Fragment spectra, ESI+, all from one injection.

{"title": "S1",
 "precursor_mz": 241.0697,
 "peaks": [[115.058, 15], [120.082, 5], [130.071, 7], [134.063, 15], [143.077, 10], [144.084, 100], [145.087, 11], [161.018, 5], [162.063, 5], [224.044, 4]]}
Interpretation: Candidate ion formulas, none certain: C7H17N2O3S2+ 0.43. Elutes at 1.5 min.

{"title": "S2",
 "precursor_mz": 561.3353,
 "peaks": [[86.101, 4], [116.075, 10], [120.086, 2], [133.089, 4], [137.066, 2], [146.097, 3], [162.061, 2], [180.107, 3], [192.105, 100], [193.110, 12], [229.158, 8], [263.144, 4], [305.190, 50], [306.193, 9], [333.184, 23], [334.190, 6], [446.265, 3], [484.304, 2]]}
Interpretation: Tentative composition C29H45N4O7+. Elutes at 4.3 min.

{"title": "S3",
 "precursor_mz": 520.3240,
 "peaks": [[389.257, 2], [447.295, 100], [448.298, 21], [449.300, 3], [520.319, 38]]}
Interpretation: Tentative composition C24H48NaO10+. The selected precursor is its M+1 isotope peak. Estimated probability 0.57. Elutes at 5.2 min.

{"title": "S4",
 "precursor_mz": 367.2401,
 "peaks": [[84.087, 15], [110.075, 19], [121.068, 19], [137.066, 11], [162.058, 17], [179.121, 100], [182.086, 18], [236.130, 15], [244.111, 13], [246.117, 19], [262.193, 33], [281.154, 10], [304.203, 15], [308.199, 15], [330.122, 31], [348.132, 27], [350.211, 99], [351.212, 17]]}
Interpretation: Unassigned. Elutes at 3.0 min.

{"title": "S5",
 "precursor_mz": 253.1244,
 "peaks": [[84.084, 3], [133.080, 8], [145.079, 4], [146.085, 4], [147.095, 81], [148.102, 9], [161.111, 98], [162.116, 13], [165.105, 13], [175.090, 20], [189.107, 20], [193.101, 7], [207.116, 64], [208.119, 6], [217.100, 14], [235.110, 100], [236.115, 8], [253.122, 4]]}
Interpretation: Candidate ion formulas, none certain: C9H21N2O4S+ 0.24. Neutral losses: CH2O2 + H2O to 189.107. Elutes at 3.5 min.

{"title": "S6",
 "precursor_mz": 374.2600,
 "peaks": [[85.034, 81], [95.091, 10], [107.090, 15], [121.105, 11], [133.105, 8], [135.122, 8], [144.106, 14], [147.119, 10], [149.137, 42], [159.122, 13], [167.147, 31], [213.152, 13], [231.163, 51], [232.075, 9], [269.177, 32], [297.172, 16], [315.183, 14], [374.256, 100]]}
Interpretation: Tentative composition C19H36NO6+. Some main peaks are unassigned, so the spectrum may be mixed. Elutes at 4.4 min.

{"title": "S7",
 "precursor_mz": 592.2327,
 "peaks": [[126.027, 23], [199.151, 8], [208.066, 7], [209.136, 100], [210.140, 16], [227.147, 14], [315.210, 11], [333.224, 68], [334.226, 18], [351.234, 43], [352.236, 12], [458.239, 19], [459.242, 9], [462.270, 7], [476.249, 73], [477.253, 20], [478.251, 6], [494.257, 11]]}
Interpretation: Tentative composition C26H42NO10S2+. A better scan would help confirm this. Estimated probability 0.54. Elutes at 3.9 min.
Fragment ions: 208.066: C7H14NO4S+ | 209.136: C13H21S+ | 227.147: C13H23OS+ | 315.210: C24H27+ | 351.234: C24H31O2+ | 462.270: C22H40NO9+

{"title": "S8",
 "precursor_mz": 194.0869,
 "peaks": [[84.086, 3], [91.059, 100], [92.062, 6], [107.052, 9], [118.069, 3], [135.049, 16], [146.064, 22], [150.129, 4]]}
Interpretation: Candidate ion formulas, none certain: C7H16NO3S+ 0.40. Elutes at 2.9 min.

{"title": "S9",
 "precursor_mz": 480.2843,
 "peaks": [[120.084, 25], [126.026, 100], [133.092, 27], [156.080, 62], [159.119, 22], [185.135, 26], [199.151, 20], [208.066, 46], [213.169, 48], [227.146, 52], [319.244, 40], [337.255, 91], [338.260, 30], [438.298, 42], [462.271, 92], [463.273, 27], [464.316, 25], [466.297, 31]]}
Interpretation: Tentative composition C26H42NO5S+. Likely class: Steroids and steroid derivatives. Estimated probability 0.54. Elutes at 4.1 min.
Fragment ions: 120.084: C5H14NS+ | 156.080: C11H10N+ | 185.135: C14H17+ | 199.151: C15H19+ | 208.066: C7H14NO4S+ | 213.169: C13H25S+ | 319.244: C24H31+ | 462.271: C26H40NO4S+ loss of H2O

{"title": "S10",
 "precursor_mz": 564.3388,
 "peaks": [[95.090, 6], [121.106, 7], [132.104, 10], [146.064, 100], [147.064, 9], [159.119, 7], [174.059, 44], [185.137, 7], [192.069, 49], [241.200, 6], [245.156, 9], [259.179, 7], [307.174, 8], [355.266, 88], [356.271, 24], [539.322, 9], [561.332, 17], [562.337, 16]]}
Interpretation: Candidate ion formulas, none certain: C31H50NO6S+ 0.14. Elutes at 6.3 min.

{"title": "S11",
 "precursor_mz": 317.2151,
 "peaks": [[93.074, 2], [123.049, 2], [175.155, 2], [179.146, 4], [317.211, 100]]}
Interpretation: Tentative composition C20H29O3+. A better scan would help confirm this. Elutes at 6.9 min.

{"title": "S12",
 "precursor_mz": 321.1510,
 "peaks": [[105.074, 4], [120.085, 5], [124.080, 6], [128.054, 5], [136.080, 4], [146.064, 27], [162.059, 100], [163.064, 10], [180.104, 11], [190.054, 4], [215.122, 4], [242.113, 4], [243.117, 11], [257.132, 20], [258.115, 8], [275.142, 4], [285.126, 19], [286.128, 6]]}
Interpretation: Candidate ion formulas, none certain: C13H25N2O5S+ 0.22. Elutes at 3.8 min.

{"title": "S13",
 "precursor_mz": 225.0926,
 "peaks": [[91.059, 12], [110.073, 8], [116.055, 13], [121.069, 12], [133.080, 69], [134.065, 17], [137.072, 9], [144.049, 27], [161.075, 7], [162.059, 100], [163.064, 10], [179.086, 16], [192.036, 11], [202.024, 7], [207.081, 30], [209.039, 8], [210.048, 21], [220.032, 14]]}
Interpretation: Neutral losses: H2O to 207.081, CH2O2 to 179.086. Elutes at 2.8 min.

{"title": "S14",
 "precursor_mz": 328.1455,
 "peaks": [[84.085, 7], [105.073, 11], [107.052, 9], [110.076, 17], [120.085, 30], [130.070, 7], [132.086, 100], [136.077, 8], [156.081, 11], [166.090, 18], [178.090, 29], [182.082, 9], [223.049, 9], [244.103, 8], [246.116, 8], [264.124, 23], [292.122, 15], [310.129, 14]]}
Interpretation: Neutral losses: 2 H2O to 292.122, C6H10O5 to 166.090. Elutes at 1.0 min.

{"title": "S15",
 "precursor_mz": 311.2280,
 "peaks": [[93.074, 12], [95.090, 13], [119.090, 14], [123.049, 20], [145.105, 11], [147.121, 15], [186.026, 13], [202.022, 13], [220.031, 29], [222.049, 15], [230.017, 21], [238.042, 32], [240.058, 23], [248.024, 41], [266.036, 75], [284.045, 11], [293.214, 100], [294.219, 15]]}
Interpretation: Unknown. Elutes at 6.3 min.

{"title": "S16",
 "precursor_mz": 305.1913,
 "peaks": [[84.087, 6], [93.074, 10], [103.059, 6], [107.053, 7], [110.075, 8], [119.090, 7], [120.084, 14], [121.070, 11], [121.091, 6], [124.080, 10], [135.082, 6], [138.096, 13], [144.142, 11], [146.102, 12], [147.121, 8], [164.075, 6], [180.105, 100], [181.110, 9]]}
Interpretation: Candidate ion formulas, none certain: C14H29N2O3S+ 0.15. Elutes at 3.9 min.

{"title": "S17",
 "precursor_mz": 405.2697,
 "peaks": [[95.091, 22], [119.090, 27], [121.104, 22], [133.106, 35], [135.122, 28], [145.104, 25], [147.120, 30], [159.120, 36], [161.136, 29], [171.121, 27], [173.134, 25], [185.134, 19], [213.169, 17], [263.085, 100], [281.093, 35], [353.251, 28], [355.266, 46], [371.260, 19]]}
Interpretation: Tentative composition C24H37O5+. Another ion of the same compound would help confirm this. Some main peaks are unassigned, so the spectrum may be mixed. Elutes at 5.3 min.

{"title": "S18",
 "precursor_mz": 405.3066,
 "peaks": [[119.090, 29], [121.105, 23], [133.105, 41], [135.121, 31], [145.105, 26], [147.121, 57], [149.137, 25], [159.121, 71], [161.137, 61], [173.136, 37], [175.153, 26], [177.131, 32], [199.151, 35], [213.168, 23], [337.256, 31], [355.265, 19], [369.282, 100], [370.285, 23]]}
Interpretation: Candidate ion formulas, none certain: C22H45O4S+ 0.20. Elutes at 5.8 min.

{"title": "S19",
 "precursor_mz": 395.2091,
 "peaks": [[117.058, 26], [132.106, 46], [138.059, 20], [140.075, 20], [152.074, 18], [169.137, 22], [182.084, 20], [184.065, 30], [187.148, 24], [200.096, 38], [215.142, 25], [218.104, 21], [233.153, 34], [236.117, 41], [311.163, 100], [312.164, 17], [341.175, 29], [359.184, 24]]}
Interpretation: Likely calcium adduct ion: CaC15H37N3O4S+. Estimated probability 0.63. Elutes at 1.2 min.

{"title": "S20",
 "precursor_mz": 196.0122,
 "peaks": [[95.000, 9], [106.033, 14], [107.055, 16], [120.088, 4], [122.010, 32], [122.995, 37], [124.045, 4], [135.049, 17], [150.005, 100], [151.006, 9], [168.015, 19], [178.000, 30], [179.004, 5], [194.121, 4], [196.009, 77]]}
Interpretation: Candidate ion formulas, none certain: C5H10NO3S2+ 0.60. Top candidate: [M+H]+ of C5H9NO3S2. If C5H10NO3S2+: peaks explained: 178.000 C5H8NO2S2+, 168.015 C4H10NO2S2+, 150.005 C4H8NOS2+, 122.995 C3H7OS2+, 122.010 C3H8NS2+, 106.033 C3H8NOS+, 95.000 C2H7S2+. Neutral losses: C2H2O3 to 122.010. Elutes at 2.5 min.

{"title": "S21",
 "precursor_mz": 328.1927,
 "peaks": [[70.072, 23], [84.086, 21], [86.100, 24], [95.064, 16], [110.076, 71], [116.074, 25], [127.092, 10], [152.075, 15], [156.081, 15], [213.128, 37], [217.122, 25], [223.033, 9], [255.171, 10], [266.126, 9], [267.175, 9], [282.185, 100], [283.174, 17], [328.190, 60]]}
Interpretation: Not annotated. Elutes at 2.6 min.

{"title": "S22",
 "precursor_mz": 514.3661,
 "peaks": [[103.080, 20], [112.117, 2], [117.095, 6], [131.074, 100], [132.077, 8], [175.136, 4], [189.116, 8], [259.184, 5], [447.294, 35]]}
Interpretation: Tentative composition C24H52NO10+. A better scan would help confirm this. Estimated probability 0.64. Elutes at 5.2 min.
Fragment ions: 447.294: C23H43O8+ loss of CH9NO2

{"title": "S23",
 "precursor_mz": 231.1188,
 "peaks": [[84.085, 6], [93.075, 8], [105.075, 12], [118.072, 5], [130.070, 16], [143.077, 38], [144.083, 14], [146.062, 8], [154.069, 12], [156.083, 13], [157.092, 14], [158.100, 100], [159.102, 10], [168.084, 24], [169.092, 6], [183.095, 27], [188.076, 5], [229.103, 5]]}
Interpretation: Candidate ion formulas, none certain: C10H19N2O2S+ 0.57. If C10H19N2O2S+: peaks explained: 188.076 C8H14NO2S+, 183.095 C9H15N2S+, 168.084 C9H14NS+, 158.100 C8H16NS+, 154.069 C8H12NS+, 130.070 C6H12NS+, 105.075 C5H13S+. Elutes at 3.0 min.

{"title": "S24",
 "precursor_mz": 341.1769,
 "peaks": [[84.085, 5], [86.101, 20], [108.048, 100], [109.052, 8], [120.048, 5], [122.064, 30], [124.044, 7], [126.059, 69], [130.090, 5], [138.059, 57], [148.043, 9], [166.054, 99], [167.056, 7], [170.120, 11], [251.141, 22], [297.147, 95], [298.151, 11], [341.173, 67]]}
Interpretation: Reads as metal adduct ion. Estimated probability 0.56. Elutes at 3.0 min.

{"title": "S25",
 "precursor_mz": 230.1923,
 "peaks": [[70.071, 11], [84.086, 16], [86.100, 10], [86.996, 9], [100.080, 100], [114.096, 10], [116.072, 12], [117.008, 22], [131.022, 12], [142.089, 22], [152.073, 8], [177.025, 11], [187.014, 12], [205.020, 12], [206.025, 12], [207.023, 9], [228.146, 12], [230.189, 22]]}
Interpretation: Unknown. Elutes at 0.6 min.

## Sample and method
Sample origin: Mus musculus
Mass spectrometer: impact
Study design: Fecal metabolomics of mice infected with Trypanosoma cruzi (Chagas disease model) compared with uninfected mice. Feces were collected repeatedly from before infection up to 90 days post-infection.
Extract: 50% methanol
Treatment: Trypanosoma cruzi infection (CL+Luc)
Latitude and longitude as deposited: 32.84 N, 117.26 W
Method: LC-MS C18 positive ESI, maXis Impact
Time: day 90 post-infection
Material: feces
Infection phase: post
Health: Chagas disease (infected)
Tags: Chagas, fecal, Trypanosoma cruzi
MassIVE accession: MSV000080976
